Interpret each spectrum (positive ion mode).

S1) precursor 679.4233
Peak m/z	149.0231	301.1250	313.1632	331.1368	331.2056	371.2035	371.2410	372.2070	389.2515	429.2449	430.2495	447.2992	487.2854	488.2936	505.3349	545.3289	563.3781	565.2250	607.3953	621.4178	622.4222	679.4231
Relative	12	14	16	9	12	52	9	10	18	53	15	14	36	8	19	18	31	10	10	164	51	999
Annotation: Best ion formula, uncertain: C32H64NaO13+. tR 944 s.
Candidates for C32H64O13 [M+Na]+, with the chance of each: CC(O)COC(C)COC(C)COC(C)COC(C)COC(C)COC(C)COC(C)COC(C)COC(C)COCC(=O)O (in silico), p=0.14; not listed, p=0.86

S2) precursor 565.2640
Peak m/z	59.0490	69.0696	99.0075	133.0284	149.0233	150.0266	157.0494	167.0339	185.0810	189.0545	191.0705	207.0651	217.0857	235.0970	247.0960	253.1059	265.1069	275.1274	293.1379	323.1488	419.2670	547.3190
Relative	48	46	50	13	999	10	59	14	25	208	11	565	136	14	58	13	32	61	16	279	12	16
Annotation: Best ion formula, uncertain: C29H41O11+. tR 983 s.

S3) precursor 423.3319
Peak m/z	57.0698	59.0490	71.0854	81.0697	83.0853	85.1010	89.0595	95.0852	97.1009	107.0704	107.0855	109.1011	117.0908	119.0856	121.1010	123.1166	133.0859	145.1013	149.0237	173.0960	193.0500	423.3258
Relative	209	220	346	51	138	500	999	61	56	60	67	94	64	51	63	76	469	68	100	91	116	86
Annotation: Tentatively CCCCCCCCCCOCCOCCOCCOCCOCCOCCO or a related isomer (C22H46O7, [M+H]+). Class: Organooxygen compounds. tR 1069 s.
Candidates for C22H46O7 [M+H]+, with the chance of each: CCCCCCCCCCOCCOCCOCCOCCOCCOCCO, p=0.56; not listed, p=0.44

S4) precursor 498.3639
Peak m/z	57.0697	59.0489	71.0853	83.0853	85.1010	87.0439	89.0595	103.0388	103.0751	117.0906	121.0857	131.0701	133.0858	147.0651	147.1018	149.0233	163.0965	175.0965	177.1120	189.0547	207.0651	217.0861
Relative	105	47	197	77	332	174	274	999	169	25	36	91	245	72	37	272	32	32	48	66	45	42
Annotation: Tentatively CCCCCCCCCCOCCOCCOCCOCCOCCOCCOCC(=O)O or a related isomer (C24H48O9, [M+NH4]+). tR 1079 s.
Candidates for C24H48O9 [M+NH4]+, with the chance of each: CCCCCCCCCCOCCOCCOCCOCCOCCOCCOCC(=O)O, p=0.35; not listed, p=0.65

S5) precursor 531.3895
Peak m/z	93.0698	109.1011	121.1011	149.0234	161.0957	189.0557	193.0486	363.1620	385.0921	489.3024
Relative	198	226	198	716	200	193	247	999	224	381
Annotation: Fragments with one fitting formula: 121.1011 C9H13+, 109.1011 C8H13+, 93.0698 C7H9+. tR 1137 s.

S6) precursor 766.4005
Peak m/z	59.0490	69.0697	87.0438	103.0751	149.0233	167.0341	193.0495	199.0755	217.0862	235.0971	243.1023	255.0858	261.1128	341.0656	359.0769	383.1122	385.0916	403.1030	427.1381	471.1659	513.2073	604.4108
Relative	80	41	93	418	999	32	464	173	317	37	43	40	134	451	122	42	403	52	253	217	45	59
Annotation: Fragments with one fitting formula: 103.0751 C5H11O2+, 87.0438 C4H7O2+, 59.0490 C3H7O+. tR 1192 s.

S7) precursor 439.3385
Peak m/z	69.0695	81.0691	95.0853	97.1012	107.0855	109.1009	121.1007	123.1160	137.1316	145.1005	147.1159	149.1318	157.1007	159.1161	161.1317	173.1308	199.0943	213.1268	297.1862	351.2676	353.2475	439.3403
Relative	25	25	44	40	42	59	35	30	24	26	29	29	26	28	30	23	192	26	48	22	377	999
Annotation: Fragments with one fitting formula: 121.1007 C9H13+, 109.1009 C8H13+, 107.0855 C8H11+, 97.1012 C7H13+, 95.0853 C7H11+. tR 1263 s.

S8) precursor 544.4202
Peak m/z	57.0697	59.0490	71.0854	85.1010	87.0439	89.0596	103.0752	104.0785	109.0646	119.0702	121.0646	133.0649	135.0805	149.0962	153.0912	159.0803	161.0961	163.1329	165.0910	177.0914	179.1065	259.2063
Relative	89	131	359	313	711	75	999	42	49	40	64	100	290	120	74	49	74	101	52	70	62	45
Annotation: Best ion formula, uncertain: C30H58NO7+. This spectrum alone may not be enough to confirm it. tR 1286 s.

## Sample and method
Source given for the study: environmental samples
Acquired on: Q Exactive
Preparation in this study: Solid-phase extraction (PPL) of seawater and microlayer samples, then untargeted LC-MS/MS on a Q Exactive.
Extract: solid-phase extraction (PPL)
Setting: seaspray mesocosm
Material: filter
Project: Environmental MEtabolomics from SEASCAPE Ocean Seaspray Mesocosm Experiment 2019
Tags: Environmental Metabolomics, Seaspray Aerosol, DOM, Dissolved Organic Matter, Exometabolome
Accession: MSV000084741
